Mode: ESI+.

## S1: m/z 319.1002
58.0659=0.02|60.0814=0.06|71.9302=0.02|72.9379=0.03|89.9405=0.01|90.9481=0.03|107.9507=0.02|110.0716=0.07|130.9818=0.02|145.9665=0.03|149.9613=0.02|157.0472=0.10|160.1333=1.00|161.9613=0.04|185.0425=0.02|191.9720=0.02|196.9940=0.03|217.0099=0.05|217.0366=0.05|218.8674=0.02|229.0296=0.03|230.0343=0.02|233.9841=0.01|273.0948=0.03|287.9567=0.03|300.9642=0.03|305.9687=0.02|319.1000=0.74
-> Best ion formula, uncertain: C11H20NaO9+. The call may need more than this one scan. Some main peaks are unassigned, so the spectrum may be mixed. Eluted at 2.3 min. Collision energy 40.

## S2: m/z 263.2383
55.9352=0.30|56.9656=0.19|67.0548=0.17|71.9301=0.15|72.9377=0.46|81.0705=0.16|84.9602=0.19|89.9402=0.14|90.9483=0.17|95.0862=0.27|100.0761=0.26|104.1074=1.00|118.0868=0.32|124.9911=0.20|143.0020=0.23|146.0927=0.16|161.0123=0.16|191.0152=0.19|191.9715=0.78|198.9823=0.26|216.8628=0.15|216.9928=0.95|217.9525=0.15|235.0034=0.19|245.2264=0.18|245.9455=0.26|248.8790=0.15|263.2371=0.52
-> By mass alone: 95.0862 C7H11+, 81.0705 C6H9+, 67.0548 C5H7+. The spectrum may be mixed. Eluted at 2.3 min. Collision energy 40.

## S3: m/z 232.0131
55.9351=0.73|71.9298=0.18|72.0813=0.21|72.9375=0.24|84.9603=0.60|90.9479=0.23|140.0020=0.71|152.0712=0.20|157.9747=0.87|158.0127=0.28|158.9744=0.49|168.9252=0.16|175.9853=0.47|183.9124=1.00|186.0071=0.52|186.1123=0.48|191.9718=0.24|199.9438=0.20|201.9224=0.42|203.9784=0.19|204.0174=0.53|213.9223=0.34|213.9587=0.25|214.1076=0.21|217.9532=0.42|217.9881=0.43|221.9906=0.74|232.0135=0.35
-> Likely inorganic or metal-containing ion. The spectrum may be mixed. Eluted at 2.3 min. Collision energy 40.

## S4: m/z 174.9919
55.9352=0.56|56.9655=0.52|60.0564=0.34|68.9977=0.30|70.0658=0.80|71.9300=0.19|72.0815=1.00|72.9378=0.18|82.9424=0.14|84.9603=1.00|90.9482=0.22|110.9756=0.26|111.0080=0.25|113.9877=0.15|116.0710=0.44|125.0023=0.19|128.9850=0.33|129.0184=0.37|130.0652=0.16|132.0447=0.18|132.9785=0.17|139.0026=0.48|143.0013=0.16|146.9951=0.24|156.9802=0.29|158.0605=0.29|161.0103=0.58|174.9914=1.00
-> Likely inorganic or metal-containing ion. This scan alone may not settle the call. The spectrum may be mixed. Eluted at 2.3 min. Collision energy 40.

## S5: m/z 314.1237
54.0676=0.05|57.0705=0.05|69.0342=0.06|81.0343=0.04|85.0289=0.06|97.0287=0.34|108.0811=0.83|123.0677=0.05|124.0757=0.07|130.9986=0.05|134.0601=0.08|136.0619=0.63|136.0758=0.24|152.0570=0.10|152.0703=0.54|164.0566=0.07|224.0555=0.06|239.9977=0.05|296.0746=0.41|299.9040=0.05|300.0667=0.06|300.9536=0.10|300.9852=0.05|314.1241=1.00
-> Best ion formula, uncertain: C14H20NO7+. The spectrum may be mixed. Eluted at 2.3 min. Collision energy 40.
Structure candidates for C14H21NO8 [M+H-H2O]+, most likely first: Pyridoxine + O-Hex, Cc1ncc(COC2OC(CO)C(O)C(O)C2O)c(CO)c1O 9%; Cc1ncc(COCC2OC(O)C(O)C(O)C2O)c(CO)c1O 5%; other 86%
Assigned peaks: 314.1241 precursor; 224.0555 C10H10NO5+ (C4H10O2 lost); 164.0566 C5H10NO5+; 152.0703 C8H10NO2+; 136.0758 C8H10NO+; 134.0601 C8H8NO+; 130.9986 C4H3O5+; 124.0757 C7H10NO+; 108.0811 C7H10N+; 97.0287 C5H5O2+; 85.0289 C4H5O2+; 81.0343 C5H5O+; 69.0342 C4H5O+; 57.0705 C4H9+

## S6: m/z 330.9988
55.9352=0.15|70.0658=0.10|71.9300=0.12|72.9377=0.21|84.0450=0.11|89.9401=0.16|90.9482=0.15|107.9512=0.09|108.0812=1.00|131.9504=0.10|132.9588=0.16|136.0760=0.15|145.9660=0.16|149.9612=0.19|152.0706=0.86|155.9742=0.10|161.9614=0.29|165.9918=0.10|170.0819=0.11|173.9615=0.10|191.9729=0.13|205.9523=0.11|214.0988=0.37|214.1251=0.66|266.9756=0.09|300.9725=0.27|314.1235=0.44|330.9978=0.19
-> Likely iron adduct ion: FeC10H13NO8+. Eluted at 2.3 min. Collision energy 40.

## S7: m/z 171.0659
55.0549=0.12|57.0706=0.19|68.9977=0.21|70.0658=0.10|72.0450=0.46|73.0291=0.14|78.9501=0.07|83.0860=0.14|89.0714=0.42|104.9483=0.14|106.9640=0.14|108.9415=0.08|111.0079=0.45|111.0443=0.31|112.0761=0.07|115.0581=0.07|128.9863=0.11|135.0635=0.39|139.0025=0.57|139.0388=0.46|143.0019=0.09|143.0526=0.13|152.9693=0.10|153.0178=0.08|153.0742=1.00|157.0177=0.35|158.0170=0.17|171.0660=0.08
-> Neutral losses: C2H4O2 to 111.0443. By mass alone: 111.0443 C6H7O2+, 111.0079 C5H3O3+, 89.0714 C3H9N2O+, 83.0860 C6H11+, 73.0291 C3H5O2+, 57.0706 C4H9+, 55.0549 C4H7+. The spectrum may be mixed. Eluted at 2.3 min. Collision energy 40.

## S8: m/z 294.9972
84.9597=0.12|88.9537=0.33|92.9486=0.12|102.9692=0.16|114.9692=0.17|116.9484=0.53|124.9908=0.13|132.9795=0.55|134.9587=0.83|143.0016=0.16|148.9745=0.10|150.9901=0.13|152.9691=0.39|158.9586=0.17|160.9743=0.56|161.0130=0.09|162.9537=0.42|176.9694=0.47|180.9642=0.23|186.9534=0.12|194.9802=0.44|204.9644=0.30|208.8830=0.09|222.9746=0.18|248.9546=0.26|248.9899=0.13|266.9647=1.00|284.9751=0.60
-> Likely inorganic or metal-containing ion. The spectrum may be mixed. Eluted at 2.2 min. Collision energy 40.

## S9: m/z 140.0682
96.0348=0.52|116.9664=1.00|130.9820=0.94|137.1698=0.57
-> The ion is C5H11NNaO2+. Possibly formed in the source. Some main peaks are unassigned, so the spectrum may be mixed. Eluted at 2.3 min. Collision energy 40.

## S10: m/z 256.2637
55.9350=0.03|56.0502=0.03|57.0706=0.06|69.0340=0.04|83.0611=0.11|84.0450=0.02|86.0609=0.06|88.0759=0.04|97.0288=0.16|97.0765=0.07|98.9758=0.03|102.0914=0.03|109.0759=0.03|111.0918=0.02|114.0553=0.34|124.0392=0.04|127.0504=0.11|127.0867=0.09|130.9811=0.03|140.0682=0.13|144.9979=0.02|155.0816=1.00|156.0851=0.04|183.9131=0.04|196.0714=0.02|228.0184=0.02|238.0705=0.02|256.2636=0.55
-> Best ion formula, uncertain: C16H34NO+. This scan alone may not settle the call. Some main peaks are unassigned, so the spectrum may be mixed. The spectrum may be mixed. Eluted at 2.3 min. Collision energy 40.

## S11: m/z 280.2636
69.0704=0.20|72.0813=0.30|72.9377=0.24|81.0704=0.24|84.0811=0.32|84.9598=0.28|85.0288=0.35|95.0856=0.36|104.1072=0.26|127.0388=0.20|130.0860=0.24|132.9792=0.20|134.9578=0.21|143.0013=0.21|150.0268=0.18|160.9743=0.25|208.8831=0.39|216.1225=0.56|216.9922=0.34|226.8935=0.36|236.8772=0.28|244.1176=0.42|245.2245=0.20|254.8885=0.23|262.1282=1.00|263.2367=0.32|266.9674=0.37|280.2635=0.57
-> Best ion formula, uncertain: C18H34NO+. The call may need more than this one scan. Some main peaks are unassigned, so the spectrum may be mixed. The spectrum may be mixed. Eluted at 2.3 min. Collision energy 40.

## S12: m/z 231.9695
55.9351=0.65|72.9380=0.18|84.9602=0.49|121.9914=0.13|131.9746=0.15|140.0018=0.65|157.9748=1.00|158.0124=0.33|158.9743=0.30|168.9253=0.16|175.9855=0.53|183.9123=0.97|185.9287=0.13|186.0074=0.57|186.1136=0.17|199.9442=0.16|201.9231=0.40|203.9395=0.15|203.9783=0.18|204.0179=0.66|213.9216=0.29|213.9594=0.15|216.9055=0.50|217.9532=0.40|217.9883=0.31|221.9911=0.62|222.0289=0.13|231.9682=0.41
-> Likely inorganic or metal-containing ion. The spectrum may be mixed. Eluted at 2.3 min. Collision energy 40.

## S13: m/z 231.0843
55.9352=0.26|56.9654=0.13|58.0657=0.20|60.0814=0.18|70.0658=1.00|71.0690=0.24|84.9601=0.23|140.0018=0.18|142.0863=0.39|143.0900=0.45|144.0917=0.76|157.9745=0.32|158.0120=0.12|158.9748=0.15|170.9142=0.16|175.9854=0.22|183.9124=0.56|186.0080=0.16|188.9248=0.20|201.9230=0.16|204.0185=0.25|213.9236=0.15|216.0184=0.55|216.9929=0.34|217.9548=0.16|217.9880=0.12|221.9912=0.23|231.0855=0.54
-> By mass alone: 70.0658 C4H8N+, 60.0814 C3H10N+, 58.0657 C3H8N+. The spectrum may be mixed. Eluted at 2.3 min. Collision energy 40.

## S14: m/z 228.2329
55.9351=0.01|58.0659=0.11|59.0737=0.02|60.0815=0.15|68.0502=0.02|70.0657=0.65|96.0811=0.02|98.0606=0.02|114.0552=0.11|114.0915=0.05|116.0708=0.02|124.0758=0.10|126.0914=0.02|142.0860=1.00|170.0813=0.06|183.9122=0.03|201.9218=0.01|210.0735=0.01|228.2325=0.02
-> By mass alone: 70.0657 C4H8N+, 60.0815 C3H10N+, 58.0659 C3H8N+. The spectrum may be mixed. Eluted at 2.3 min. Collision energy 40.

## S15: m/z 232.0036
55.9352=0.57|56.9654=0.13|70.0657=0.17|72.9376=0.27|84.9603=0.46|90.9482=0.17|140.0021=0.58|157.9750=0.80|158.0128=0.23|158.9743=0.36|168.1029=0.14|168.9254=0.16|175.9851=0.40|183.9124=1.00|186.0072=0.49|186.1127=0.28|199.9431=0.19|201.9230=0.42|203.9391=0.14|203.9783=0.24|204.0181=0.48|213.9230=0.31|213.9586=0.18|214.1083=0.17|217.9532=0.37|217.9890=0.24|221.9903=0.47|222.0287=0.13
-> Likely inorganic or metal-containing ion. The spectrum may be mixed. Eluted at 2.3 min. Collision energy 40.

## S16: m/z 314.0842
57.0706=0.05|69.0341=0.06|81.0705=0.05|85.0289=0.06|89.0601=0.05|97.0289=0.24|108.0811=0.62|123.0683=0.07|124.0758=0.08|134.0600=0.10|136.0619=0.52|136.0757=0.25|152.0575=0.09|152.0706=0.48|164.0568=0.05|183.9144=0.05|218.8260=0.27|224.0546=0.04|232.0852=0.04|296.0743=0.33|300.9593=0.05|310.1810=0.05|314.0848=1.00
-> Neutral losses: H2O to 296.0743. By mass alone: 164.0568 C6H6N5O+, 136.0619 C5H6N5+, 124.0758 C7H10NO+, 108.0811 C7H10N+, 97.0289 C5H5O2+, 89.0601 C4H9O2+, 85.0289 C4H5O2+, 81.0705 C6H9+, 69.0341 C4H5O+, 57.0706 C4H9+. Eluted at 2.3 min. Collision energy 40.

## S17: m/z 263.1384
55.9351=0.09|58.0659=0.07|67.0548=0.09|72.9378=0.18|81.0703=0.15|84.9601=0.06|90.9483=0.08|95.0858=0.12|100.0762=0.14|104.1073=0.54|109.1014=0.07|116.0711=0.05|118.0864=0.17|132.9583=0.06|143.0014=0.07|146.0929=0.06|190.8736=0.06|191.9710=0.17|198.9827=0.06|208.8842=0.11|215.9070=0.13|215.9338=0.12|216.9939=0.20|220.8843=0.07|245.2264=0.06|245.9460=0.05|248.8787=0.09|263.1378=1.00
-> By mass alone: 118.0864 C5H12NO2+, 116.0711 C5H10NO2+, 109.1014 C8H13+, 104.1073 C5H14NO+, 100.0762 C5H10NO+, 95.0858 C7H11+, 81.0703 C6H9+, 67.0548 C5H7+, 58.0659 C3H8N+. The spectrum may be mixed. Eluted at 2.3 min. Collision energy 40.

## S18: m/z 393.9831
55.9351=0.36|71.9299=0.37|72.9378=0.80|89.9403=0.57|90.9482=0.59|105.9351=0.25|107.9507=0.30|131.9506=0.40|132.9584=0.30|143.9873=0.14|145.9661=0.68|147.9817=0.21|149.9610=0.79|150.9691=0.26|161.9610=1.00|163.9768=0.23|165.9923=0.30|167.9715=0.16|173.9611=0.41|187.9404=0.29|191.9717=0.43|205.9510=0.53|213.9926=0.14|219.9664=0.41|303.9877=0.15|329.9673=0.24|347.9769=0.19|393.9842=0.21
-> Likely inorganic or metal-containing ion. Eluted at 2.2 min. Collision energy 40.

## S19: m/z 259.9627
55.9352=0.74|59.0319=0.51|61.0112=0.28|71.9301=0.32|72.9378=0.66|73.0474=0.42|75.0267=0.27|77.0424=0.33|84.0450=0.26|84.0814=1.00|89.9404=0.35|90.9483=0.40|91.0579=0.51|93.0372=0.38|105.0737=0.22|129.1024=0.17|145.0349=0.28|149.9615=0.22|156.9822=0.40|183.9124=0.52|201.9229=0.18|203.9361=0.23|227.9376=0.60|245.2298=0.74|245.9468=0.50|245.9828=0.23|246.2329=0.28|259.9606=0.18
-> Neutral losses: CH4O to 227.9376. The spectrum may be mixed. Eluted at 2.3 min. Collision energy 40.

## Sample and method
Sample origin: Triticum aestivum
Acquired on: Thermo Q Exactive HF-X Orbitrap
Sample: material: grain; strain: Zhoumai 22; extract: 80% methanol; method: positive polarity, C18; cultivar: ZM22; chromatography: Reversed phase; Thermo Hypersil GOLD C18 (100 x 2.1mm, 1.9um)
Dataset: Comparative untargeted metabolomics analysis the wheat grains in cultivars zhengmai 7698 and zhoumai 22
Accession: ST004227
